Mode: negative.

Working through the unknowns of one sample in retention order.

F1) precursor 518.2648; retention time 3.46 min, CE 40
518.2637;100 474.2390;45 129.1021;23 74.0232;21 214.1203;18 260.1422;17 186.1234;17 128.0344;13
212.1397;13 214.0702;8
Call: By mass alone: 128.0344 C5H6NO3-, 74.0232 C2H4NO2-. Possible markers: 74.0232 (glycinate). Candidate ion formulas, none certain: C30H36N3O5-, score 0.36.

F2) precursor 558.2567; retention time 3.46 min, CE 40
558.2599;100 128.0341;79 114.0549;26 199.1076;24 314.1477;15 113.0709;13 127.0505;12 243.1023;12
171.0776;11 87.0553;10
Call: By mass alone: 128.0341 C5H6NO3-, 114.0549 C5H8NO2-, 113.0709 C5H9N2O-, 87.0553 C3H7N2O-. Candidate ion formulas, none certain: C27H36N5O8-, score 0.19.

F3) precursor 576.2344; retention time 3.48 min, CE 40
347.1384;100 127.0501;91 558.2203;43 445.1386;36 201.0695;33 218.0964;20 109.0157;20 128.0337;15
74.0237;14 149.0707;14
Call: Losses from the precursor: H2O to 558.2203. By mass alone: 74.0237 C2H4NO2-. Candidate ion formulas, none certain: C31H34N3O8-, score 0.25.

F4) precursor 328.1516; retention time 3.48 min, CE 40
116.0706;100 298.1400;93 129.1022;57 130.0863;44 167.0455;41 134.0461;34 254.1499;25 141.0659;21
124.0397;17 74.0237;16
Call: Ion formula probably C14H22N3O6-. This ion alone may not settle the call.
Peak formulas, by exact mass: 74.0237 C2H4NO2-; 116.0706 C5H10NO2-; 124.0397 C6H6NO2-; 129.1022 C6H13N2O- (loss of C8H9NO5); 130.0863 C6H12NO2- (loss of C8H10N2O4); 141.0659 C6H9N2O2- (loss of C8H13NO4); 167.0455 C7H7N2O3- (loss of C7H15NO3); 254.1499 C12H20N3O3- (loss of C2H2O3); 298.1400 C13H20N3O5- (loss of CH2O)

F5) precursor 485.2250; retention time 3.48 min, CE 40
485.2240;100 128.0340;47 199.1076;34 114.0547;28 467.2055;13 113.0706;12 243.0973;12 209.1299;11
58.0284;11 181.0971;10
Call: By mass alone: 128.0340 C5H6NO3-, 58.0284 C2H4NO-.

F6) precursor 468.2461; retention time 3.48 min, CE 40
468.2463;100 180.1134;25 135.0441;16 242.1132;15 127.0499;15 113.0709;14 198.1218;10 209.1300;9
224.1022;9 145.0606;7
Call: By mass alone: 113.0709 C5H9N2O-. Candidate ion formulas, none certain: C21H34N5O7-, score 0.17.

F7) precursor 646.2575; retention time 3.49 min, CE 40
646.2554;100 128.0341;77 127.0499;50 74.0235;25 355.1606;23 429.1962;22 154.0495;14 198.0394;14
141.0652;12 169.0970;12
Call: By mass alone: 128.0341 C5H6NO3-, 74.0235 C2H4NO2-. Possible markers: 74.0235 (glycinate).

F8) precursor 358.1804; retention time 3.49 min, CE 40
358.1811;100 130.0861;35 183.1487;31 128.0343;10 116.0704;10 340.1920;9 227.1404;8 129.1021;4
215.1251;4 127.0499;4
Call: By mass alone: 128.0343 C5H6NO3-, 116.0704 C5H10NO2-. Candidate ion formulas, none certain: C16H28N3O4S-, score 0.42.

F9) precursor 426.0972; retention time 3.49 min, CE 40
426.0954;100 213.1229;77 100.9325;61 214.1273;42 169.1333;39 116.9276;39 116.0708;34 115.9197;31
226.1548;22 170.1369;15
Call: By mass alone: 116.0708 C5H10NO2-. The spectrum may be mixed.

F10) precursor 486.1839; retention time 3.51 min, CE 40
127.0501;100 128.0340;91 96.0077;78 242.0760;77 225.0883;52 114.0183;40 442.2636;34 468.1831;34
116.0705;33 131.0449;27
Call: By mass alone: 128.0340 C5H6NO3-, 116.0705 C5H10NO2-, 114.0183 C4H4NO3-.

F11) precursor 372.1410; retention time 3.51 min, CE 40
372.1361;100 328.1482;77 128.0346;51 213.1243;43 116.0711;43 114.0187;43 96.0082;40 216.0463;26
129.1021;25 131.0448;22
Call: Losses from the precursor: CO2 to 328.1482. By mass alone: 128.0346 C5H6NO3-, 116.0711 C5H10NO2-, 114.0187 C4H4NO3-, 96.0082 C4H2NO2-. Candidate ion formulas, none certain: C15H22N3O8-, score 0.50.

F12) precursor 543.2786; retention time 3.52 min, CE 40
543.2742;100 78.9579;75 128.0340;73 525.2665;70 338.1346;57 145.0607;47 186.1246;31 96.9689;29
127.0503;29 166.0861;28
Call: Losses from the precursor: H2O to 525.2665. By mass alone: 128.0340 C5H6NO3-. The spectrum may be mixed.

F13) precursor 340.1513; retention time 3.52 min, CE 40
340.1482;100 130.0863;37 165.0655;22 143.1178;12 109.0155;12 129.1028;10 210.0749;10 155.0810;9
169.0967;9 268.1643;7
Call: Ion formula probably C15H22N3O6-.
Peak formulas, by exact mass: 129.1028 C6H13N2O-; 130.0863 C6H12NO2-; 143.1178 C7H15N2O- (loss of C8H7NO5); 155.0810 C7H11N2O2- (loss of C8H11NO4); 165.0655 C8H9N2O2- (loss of C7H13NO4); 169.0967 C8H13N2O2- (loss of C7H9NO4); 210.0749 C10H12NO4- (loss of C5H10N2O2); 268.1643 C13H22N3O3- (loss of C2O3); 340.1482 C15H22N3O6- precursor

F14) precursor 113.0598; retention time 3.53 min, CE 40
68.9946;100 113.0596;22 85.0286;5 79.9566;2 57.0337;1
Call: Ion C6H9O2-, likely [M-H]- of C6H10O2; structure open. Much of the strong signal is not assigned to this ion. The spectrum may be mixed.

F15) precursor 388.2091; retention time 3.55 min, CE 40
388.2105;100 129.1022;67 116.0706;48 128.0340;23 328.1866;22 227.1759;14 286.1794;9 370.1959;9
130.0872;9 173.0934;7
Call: Losses from the precursor: H2O to 370.1959, C2H4O2 to 328.1866. By mass alone: 130.0872 C6H12NO2-, 128.0340 C5H6NO3-, 116.0706 C5H10NO2-.

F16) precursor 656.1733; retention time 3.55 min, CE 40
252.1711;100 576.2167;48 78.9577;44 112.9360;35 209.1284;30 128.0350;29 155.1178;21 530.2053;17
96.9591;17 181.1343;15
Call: Unassigned.

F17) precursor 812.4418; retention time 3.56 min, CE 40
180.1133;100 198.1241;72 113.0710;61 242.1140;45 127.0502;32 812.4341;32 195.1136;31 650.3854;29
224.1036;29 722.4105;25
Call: Losses from the precursor: C6H10O5 to 650.3854. By mass alone: 113.0710 C5H9N2O-.

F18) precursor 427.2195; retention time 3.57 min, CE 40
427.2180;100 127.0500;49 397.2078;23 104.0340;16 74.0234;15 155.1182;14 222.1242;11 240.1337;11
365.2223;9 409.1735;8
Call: Losses from the precursor: CH2O to 397.2078. By mass alone: 104.0340 C3H6NO3-, 74.0234 C2H4NO2-. Possible markers: 74.0234 (glycinate). Candidate ion formulas, none certain: C19H31N4O7-, score 0.11.

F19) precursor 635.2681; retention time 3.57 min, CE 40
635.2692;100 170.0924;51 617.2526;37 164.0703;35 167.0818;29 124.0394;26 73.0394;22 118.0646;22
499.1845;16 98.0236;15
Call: Losses from the precursor: H2O to 617.2526. By mass alone: 98.0236 C4H4NO2-, 73.0394 C2H5N2O-.

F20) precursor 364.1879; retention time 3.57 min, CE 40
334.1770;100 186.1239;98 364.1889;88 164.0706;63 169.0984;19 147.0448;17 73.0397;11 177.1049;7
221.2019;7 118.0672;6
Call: Losses from the precursor: CH2O to 334.1770. By mass alone: 73.0397 C2H5N2O-.

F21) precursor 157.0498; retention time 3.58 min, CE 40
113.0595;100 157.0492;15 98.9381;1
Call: Ion C7H9O4-, likely [M-H]- of C7H10O4; structure open. A better scan would help confirm this.
Ranked candidates for C7H10O4 [M-H]-: 2-ethylpent-2-enedioic acid, CCC(=CCC(=O)O)C(=O)O: 8%; hept-2-enedioic acid, O=C(O)C=CCCCC(=O)O: 5%; other: 87%
Peak formulas, by exact mass: 113.0595 C6H9O2- (loss of CO2); 157.0492 C7H9O4- precursor

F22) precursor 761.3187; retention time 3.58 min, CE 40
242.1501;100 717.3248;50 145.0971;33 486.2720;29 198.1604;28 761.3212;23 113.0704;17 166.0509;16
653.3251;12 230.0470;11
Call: Losses from the precursor: CO2 to 717.3248.

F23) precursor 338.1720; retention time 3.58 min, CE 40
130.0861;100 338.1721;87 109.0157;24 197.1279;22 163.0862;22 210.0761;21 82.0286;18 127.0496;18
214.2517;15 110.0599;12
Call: Ion C16H24N3O5-, likely [M-H]- of C16H25N3O5; structure open.
Ranked candidates for C16H25N3O5 [M-H]-: CCC(C)C(NC(=O)C1CCCN1C(=O)C1CCC(=O)N1)C(=O)O (in silico): 8%; CC(C)CC(NC(=O)C1CCCN1C(=O)C1CCC(=O)N1)C(=O)O (in silico): 4%; other: 88%
Peak formulas, by exact mass: 82.0286 C4H4NO-; 110.0599 C6H8NO-; 127.0496 C5H7N2O2-; 130.0861 C6H12NO2-; 163.0862 C9H11N2O- (loss of C7H13NO4); 197.1279 C10H17N2O2- (loss of C6H7NO3); 210.0761 C10H12NO4- (loss of C6H12N2O); 338.1721 C16H24N3O5- precursor

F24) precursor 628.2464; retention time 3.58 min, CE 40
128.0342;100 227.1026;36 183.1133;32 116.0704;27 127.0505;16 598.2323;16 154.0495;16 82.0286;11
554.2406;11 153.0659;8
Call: Losses from the precursor: CH2O to 598.2323, C2H2O3 to 554.2406. By mass alone: 128.0342 C5H6NO3-, 116.0704 C5H10NO2-.

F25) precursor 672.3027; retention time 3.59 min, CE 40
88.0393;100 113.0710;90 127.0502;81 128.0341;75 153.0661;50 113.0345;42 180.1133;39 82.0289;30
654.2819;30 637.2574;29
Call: By mass alone: 128.0341 C5H6NO3-, 113.0710 C5H9N2O-, 88.0393 C3H6NO2-, 82.0289 C4H4NO-. The spectrum may be mixed.

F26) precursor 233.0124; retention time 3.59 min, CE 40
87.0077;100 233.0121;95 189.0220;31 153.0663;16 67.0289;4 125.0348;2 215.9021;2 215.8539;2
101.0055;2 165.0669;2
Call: Losses from the precursor: CO2 to 189.0220. Candidate ion formulas, none certain: C8H9O6S-, score 0.86; C9H5N4O2S-, score 0.13. The first would be C8H10O6S as [M-H]-. If C8H9O6S-: fragments: 189.0220 C7H9O4S-, 87.0077 C3H3O3-.

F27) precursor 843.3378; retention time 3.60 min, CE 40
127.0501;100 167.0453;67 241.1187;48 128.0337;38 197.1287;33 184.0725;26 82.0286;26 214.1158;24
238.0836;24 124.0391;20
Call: No confident match or formula.

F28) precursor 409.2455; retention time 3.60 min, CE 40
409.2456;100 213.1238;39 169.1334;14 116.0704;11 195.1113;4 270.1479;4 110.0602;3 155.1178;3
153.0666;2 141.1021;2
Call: Ion formula probably C20H33N4O5-.
Peak formulas, by exact mass: 110.0602 C6H8NO-; 116.0704 C5H10NO2-; 141.1021 C7H13N2O-; 153.0666 C7H9N2O2-; 155.1178 C8H15N2O-; 169.1334 C9H17N2O-; 195.1113 C10H15N2O2-; 213.1238 C10H17N2O3- (loss of C10H16N2O2); 270.1479 C17H20NO2- (loss of C3H13N3O3); 409.2456 C20H33N4O5- precursor

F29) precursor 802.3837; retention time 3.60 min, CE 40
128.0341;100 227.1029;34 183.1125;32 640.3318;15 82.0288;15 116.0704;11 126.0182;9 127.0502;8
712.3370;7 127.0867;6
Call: By mass alone: 128.0341 C5H6NO3-, 116.0704 C5H10NO2-, 82.0288 C4H4NO-.

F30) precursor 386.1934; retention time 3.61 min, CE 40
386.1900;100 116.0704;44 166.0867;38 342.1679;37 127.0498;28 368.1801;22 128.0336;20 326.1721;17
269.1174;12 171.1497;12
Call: Ion C17H28N3O7-, likely [M+CH3COO]- of C15H25N3O5; structure open. This ion alone may not settle the call.
Peak formulas, by exact mass: 116.0704 C5H10NO2-; 127.0498 C5H7N2O2-; 128.0336 C5H6NO3-; 166.0867 C9H12NO2-; 171.1497 C9H19N2O-; 326.1721 C15H24N3O5- (loss of C2H4O2); 368.1801 C17H26N3O6- (loss of H2O); 386.1900 C17H28N3O7- precursor

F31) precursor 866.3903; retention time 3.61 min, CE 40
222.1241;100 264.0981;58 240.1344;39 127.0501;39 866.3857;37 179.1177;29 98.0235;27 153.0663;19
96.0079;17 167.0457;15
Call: No annotation.

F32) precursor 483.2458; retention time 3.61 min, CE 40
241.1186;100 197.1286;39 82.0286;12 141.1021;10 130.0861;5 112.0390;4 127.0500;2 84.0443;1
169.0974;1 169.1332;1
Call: Ion formula probably C22H35N4O8-.
Peak formulas, by exact mass: 82.0286 C4H4NO-; 130.0861 C6H12NO2-; 141.1021 C7H13N2O-; 197.1286 C10H17N2O2-; 241.1186 C11H17N2O4-

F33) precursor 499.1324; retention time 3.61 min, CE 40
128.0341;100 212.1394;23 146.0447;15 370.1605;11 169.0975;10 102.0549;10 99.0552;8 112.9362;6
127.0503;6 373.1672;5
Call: By mass alone: 128.0341 C5H6NO3-, 102.0549 C4H8NO2-. The spectrum may be mixed.

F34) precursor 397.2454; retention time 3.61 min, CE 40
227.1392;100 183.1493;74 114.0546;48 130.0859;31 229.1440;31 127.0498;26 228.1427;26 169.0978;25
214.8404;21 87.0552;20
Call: By mass alone: 87.0552 C3H7N2O-. Candidate ion formulas, none certain: C19H33N4O5-, score 0.17.
